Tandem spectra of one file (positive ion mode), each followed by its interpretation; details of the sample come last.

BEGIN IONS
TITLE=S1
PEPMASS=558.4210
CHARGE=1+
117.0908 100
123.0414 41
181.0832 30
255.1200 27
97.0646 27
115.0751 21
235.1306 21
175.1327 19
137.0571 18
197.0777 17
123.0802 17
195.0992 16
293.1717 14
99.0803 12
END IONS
Ion formula probably C27H60NO10+. This spectrum alone may not be enough to confirm it. Eluted at 13.0 min. CE 35.

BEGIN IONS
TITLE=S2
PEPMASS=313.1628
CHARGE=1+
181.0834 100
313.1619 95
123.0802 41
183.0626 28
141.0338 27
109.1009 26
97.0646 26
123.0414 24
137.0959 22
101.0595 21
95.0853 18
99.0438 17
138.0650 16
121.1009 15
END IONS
Likely formula C14H26O6 ([M+Na]+, ion C14H26NaO6+). Eluted at 13.2 min. CE 20.
Fragment ions: m/z 313.1619 precursor | m/z 183.0626 C7H12NaO4+ loss of C7H14O2 | m/z 181.0834 C8H14NaO3+ loss of C6H12O3 | m/z 137.0959 C9H13O+ loss of C5H13NaO5 | m/z 123.0802 C8H11O+ loss of C6H15NaO5 | m/z 123.0414 C5H8NaO2+ loss of C9H18O4 | m/z 121.1009 C9H13+ loss of C5H13NaO6 | m/z 109.1009 C8H13+ | m/z 101.0595 C5H9O2+ | m/z 99.0438 C5H7O2+ | m/z 97.0646 C6H9O+ | m/z 95.0853 C7H11+

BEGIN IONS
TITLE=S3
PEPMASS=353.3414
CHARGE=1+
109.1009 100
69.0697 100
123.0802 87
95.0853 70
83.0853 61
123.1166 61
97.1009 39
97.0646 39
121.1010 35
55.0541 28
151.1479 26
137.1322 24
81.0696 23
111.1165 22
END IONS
Likely formula C23H44O2 ([M+H]+, ion C23H45O2+). The spectrum may be mixed. Eluted at 16.0 min. CE 35.
Fragment ions: m/z 151.1479 C11H19+ | m/z 137.1322 C10H17+ | m/z 123.1166 C9H15+ | m/z 123.0802 C8H11O+ | m/z 121.1010 C9H13+ | m/z 111.1165 C8H15+ | m/z 109.1009 C8H13+ | m/z 97.1009 C7H13+ | m/z 97.0646 C6H9O+ | m/z 95.0853 C7H11+ | m/z 83.0853 C6H11+ | m/z 81.0696 C6H9+ | m/z 69.0697 C5H9+ | m/z 55.0541 C4H7+

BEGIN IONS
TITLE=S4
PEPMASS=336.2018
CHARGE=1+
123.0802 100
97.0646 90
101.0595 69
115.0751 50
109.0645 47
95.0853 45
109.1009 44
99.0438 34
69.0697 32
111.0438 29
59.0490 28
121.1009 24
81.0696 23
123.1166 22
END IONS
Likely formula C15H26O7 ([M+NH4]+, ion C15H30NO7+). Eluted at 14.7 min. CE 35.
Fragment ions: m/z 123.1166 C9H15+ | m/z 123.0802 C8H11O+ | m/z 121.1009 C9H13+ | m/z 115.0751 C6H11O2+ | m/z 111.0438 C6H7O2+ | m/z 109.1009 C8H13+ | m/z 109.0645 C7H9O+ | m/z 101.0595 C5H9O2+ | m/z 99.0438 C5H7O2+ | m/z 97.0646 C6H9O+ | m/z 95.0853 C7H11+ | m/z 81.0696 C6H9+ | m/z 69.0697 C5H9+ | m/z 59.0490 C3H7O+

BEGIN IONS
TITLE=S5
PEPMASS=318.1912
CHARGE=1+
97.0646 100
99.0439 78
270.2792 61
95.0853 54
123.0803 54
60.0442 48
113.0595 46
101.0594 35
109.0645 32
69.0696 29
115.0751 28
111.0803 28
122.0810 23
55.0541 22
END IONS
Ion formula probably C15H28NO6+. Eluted at 12.9 min. CE 35.
Fragment ions: m/z 123.0803 C8H11O+ loss of C7H17NO5 | m/z 115.0751 C6H11O2+ | m/z 113.0595 C6H9O2+ | m/z 111.0803 C7H11O+ | m/z 109.0645 C7H9O+ | m/z 101.0594 C5H9O2+ | m/z 99.0439 C5H7O2+ | m/z 97.0646 C6H9O+ | m/z 95.0853 C7H11+ | m/z 69.0696 C5H9+ | m/z 55.0541 C4H7+

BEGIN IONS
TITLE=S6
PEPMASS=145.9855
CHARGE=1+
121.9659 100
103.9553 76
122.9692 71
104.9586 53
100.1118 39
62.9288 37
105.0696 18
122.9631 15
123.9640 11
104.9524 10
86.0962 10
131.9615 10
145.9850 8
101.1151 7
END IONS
Reads as inorganic or metal-containing ion. Eluted at 15.6 min. CE 20.

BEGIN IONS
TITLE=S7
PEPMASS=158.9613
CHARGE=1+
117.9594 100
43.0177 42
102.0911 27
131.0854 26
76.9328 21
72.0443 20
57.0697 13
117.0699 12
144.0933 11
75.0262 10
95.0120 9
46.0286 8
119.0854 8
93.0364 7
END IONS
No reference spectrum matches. No formula scored well. The spectrum may be mixed. Eluted at 14.3 min. CE 20.

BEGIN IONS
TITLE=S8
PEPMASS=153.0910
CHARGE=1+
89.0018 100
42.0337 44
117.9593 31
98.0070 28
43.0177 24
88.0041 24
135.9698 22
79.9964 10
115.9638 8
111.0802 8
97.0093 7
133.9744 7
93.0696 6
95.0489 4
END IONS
Ion formula probably C9H13O2+. This spectrum alone may not be enough to confirm it. Some main peaks are unassigned, so the spectrum may be mixed. Eluted at 13.6 min. CE 35.

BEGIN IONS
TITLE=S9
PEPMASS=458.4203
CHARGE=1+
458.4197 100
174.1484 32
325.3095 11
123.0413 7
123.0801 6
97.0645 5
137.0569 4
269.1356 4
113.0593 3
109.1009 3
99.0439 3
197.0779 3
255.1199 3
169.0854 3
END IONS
Likely formula C27H55NO4 ([M+H]+, ion C27H56NO4+). Class: Fatty Acyls. A better scan would help confirm this. Eluted at 14.0 min. CE 20.
Fragment ions: m/z 458.4197 precursor | m/z 325.3095 C21H41O2+ loss of C6H15NO2 | m/z 174.1484 C9H20NO2+ | m/z 169.0854 C9H13O3+ | m/z 123.0801 C8H11O+ | m/z 113.0593 C6H9O2+ | m/z 109.1009 C8H13+ | m/z 99.0439 C5H7O2+ | m/z 97.0645 C6H9O+

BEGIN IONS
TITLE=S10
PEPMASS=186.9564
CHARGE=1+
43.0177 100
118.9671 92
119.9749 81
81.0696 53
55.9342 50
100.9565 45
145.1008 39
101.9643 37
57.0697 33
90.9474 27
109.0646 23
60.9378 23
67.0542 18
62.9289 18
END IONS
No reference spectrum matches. No formula scored well. Losses from the precursor: C3H2O3 to 100.9565. Eluted at 14.3 min. CE 35.

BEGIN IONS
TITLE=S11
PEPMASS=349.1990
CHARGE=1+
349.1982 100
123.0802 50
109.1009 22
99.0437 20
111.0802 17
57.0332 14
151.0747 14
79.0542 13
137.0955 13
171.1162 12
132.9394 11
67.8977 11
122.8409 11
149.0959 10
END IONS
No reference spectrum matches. Tentative formulas, best first: C18H30NaO5+ (76% of fragment height). Small ions: 171.1162 C13H15+, 149.0959 C10H13O+, 137.0955 C9H13O+, 123.0802 C8H11O+, 111.0802 C7H11O+, 109.1009 C8H13+, 99.0437 C5H7O2+, 79.0542 C6H7+, 57.0332 C3H5O+. Eluted at 12.7 min. CE 35.

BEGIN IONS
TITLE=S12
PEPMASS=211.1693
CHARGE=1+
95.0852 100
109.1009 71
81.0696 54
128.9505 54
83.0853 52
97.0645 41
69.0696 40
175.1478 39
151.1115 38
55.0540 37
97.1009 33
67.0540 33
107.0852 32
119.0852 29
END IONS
Probably FA 13:1;O, C13H24O3, as [M+H-H2O]+. Eluted at 12.8 min. CE 20.
Fragment ions: m/z 175.1478 C13H19+ loss of 2 H2O | m/z 151.1115 C10H15O+ loss of C3H8O | m/z 109.1009 C8H13+ loss of C5H10O2 | m/z 107.0852 C8H11+ loss of C5H12O2 | m/z 97.1009 C7H13+ loss of C6H10O2 | m/z 97.0645 C6H9O+ loss of C7H14O | m/z 95.0852 C7H11+ loss of C6H12O2 | m/z 83.0853 C6H11+ loss of C7H12O2 | m/z 81.0696 C6H9+ loss of C7H14O2 | m/z 69.0696 C5H9+ loss of C8H14O2 | m/z 67.0540 C5H7+ loss of C8H16O2 | m/z 55.0540 C4H7+ loss of C9H16O2

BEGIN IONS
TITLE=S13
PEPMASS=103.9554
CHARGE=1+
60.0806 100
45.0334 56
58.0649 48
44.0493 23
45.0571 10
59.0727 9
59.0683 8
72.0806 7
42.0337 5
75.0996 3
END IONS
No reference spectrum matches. No formula scored well. Eluted at 15.4 min. CE 45.

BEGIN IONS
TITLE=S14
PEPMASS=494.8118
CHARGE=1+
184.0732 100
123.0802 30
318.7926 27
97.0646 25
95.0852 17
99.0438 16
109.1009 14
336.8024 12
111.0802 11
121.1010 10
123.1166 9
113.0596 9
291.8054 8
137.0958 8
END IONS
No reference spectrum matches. No formula scored well. Small ions: 137.0958 C9H13O+, 123.1166 C9H15+, 123.0802 C8H11O+, 121.1010 C9H13+, 113.0596 C6H9O2+, 111.0802 C7H11O+, 109.1009 C8H13+, 99.0438 C5H7O2+, 97.0646 C6H9O+, 95.0852 C7H11+. The spectrum may be mixed. Eluted at 14.3 min. CE 35.

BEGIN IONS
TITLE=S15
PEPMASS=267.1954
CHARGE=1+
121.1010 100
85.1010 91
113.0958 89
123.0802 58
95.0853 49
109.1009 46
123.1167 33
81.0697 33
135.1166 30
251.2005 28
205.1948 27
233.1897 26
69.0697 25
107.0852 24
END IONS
Ion formula probably C16H27O3+. Eluted at 13.1 min. CE 20.
Fragment ions: m/z 205.1948 C15H25+ loss of CH2O3 | m/z 135.1166 C10H15+ loss of C6H12O3 | m/z 123.1167 C9H15+ loss of C7H12O3 | m/z 123.0802 C8H11O+ loss of C8H16O2 | m/z 121.1010 C9H13+ loss of C7H14O3 | m/z 113.0958 C7H13O+ loss of C9H14O2 | m/z 109.1009 C8H13+ loss of C8H14O3 | m/z 107.0852 C8H11+ loss of C8H16O3 | m/z 95.0853 C7H11+ loss of C9H16O3 | m/z 85.1010 C6H13+ loss of C10H14O3 | m/z 81.0697 C6H9+ loss of C10H18O3 | m/z 69.0697 C5H9+ loss of C11H18O3

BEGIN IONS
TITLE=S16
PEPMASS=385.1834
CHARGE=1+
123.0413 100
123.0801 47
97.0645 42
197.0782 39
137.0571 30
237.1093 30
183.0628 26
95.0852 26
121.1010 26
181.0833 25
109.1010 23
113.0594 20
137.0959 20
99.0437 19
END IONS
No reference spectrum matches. Tentative formulas, best first: C17H30NaO8+ (92% of fragment height). Small ions: 137.0959 C9H13O+, 123.0801 C8H11O+, 121.1010 C9H13+, 113.0594 C6H9O2+, 109.1010 C8H13+, 99.0437 C5H7O2+, 97.0645 C6H9O+, 95.0852 C7H11+. Eluted at 13.8 min. CE 35.

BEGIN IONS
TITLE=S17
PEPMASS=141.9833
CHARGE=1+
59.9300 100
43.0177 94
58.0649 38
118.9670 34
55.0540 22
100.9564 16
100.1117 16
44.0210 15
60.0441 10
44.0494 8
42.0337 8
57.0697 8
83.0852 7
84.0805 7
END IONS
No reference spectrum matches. No formula scored well. Eluted at 15.6 min. CE 35.

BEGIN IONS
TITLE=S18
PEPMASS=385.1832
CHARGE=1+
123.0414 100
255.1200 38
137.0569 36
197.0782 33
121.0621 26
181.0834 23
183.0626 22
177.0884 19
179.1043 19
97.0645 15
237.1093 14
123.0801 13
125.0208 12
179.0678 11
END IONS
Ion formula probably C17H30NaO8+. Eluted at 12.5 min. CE 35.
Fragment ions: m/z 255.1200 C11H20NaO5+ loss of C6H10O3 | m/z 237.1093 C11H18NaO4+ loss of C6H12O4 | m/z 197.0782 C8H14NaO4+ loss of C9H16O4 | m/z 183.0626 C7H12NaO4+ | m/z 181.0834 C8H14NaO3+ | m/z 179.1043 C9H16NaO2+ | m/z 179.0678 C8H12NaO3+ | m/z 177.0884 C9H14NaO2+ | m/z 137.0569 C6H10NaO2+ | m/z 125.0208 C4H6NaO3+ | m/z 123.0801 C8H11O+ | m/z 123.0414 C5H8NaO2+ | m/z 121.0621 C6H10NaO+ | m/z 97.0645 C6H9O+

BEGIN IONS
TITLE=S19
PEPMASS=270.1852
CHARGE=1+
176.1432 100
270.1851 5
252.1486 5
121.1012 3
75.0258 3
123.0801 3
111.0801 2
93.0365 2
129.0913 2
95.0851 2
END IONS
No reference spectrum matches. No formula scored well. Eluted at 12.2 min. CE 20.

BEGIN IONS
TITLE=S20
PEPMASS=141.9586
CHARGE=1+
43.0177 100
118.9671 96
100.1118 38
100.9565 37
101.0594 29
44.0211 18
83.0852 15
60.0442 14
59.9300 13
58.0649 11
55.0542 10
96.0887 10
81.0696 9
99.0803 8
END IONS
Reads as metal adduct ion. Eluted at 14.8 min. CE 20.

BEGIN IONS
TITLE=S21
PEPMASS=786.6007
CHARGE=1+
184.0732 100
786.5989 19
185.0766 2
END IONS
Ion formula probably C44H85NO8P+. Class: Glycerophospholipids. Eluted at 14.8 min. CE 20.
Fragment ions: m/z 786.5989 precursor | m/z 184.0732 C5H15NO4P+

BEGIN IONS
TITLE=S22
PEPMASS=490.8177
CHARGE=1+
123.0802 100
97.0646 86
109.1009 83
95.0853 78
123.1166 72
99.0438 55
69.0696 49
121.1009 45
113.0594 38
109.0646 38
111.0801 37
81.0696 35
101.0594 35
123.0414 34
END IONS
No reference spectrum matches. No formula scored well. Small ions: 123.1166 C9H15+, 123.0802 C8H11O+, 121.1009 C9H13+, 113.0594 C6H9O2+, 111.0801 C7H11O+, 109.1009 C8H13+, 109.0646 C7H9O+, 101.0594 C5H9O2+, 99.0438 C5H7O2+, 97.0646 C6H9O+, 95.0853 C7H11+, 81.0696 C6H9+, 69.0696 C5H9+. Eluted at 14.3 min. CE 35.

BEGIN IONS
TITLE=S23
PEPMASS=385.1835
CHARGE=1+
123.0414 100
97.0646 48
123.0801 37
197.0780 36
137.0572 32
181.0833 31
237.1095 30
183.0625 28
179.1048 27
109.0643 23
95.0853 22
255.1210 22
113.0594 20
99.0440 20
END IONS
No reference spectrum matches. Tentative formulas, best first: C17H30NaO8+ (91% of fragment height). Small ions: 123.0801 C8H11O+, 113.0594 C6H9O2+, 109.0643 C7H9O+, 99.0440 C5H7O2+, 97.0646 C6H9O+, 95.0853 C7H11+. Eluted at 13.3 min. CE 35.

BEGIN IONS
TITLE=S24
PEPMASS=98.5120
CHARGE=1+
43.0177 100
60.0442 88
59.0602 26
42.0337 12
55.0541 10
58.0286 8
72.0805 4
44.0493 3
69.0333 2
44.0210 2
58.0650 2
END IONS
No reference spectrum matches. No formula scored well. Eluted at 15.4 min. CE 35.

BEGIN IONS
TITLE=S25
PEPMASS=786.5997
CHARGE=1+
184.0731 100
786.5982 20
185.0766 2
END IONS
Ion formula probably C44H85NO8P+. Class: Glycerophospholipids. Eluted at 14.1 min. CE 20.
Fragment ions: m/z 786.5982 precursor | m/z 184.0731 C5H15NO4P+

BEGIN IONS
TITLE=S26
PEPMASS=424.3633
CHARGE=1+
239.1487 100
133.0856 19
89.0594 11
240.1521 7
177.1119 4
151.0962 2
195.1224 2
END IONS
[M+NH4]+ of C22H46O6; probably Laureth-5, CCCCCCCCCCCCOCCOCCOCCOCCOCCO or a near isomer. Class: Organooxygen compounds. Eluted at 15.0 min. CE 20.
Fragment ions: m/z 239.1487 C10H23O6+ loss of C12H27N
Chance of each structure for C22H46O6 [M+NH4]+: Laureth-5, CCCCCCCCCCCCOCCOCCOCCOCCOCCO 0.43 | CCCCCCCCCCC(C)OCCOCCOCCOCCOCCO 0.17 | CCCCCCCCCC(CC)OCCOCCOCCOCCOCCO 0.04 | CCCCCCCC(CCCC)OCCOCCOCCOCCOCCO 0.03 | other 0.33

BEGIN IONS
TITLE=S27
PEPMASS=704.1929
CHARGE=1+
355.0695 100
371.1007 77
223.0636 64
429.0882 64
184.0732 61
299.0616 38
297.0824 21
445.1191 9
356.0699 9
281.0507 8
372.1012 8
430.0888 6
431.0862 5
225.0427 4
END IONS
Reads as siloxane background ion. Eluted at 16.0 min. CE 20.

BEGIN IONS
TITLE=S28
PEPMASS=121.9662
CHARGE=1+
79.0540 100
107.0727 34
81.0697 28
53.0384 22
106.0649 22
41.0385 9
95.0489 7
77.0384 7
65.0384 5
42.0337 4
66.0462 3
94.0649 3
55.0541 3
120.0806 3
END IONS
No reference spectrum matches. No formula scored well. The spectrum may be mixed. Eluted at 15.7 min. CE 45.

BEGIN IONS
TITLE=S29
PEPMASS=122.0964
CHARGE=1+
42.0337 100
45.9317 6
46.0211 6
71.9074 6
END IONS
Likely formula C8H11N ([M+H]+, ion C8H12N+). Eluted at 15.3 min. CE 20.
Fragment ions: m/z 42.0337 C2H4N+ loss of C6H8
Chance of each structure for C8H11N [M+H]+: 3,5-Xylidine, Cc1cc(C)cc(N)c1 0.26 | 2,5-Xylidine, Cc1ccc(C)c(N)c1 0.03 | other 0.71

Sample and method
Source: Homo sapiens
Instrument: Thermo Orbitrap Fusion Lumos Tribrid
Sample metadata: method: reversed-phase positive mode; treatment: untreated control; health: leukemia, short-term responder to CD19 CAR T therapy; material: CAR-T cells; outcome: Short term responders
Data set: Immunometabolism determinants of enhanced antileukemic activity upon rapamycin mediated mTOR inhibition in CAR-T cells of short-term responder leukemia patients receiving CD19 CAR T cell therapy
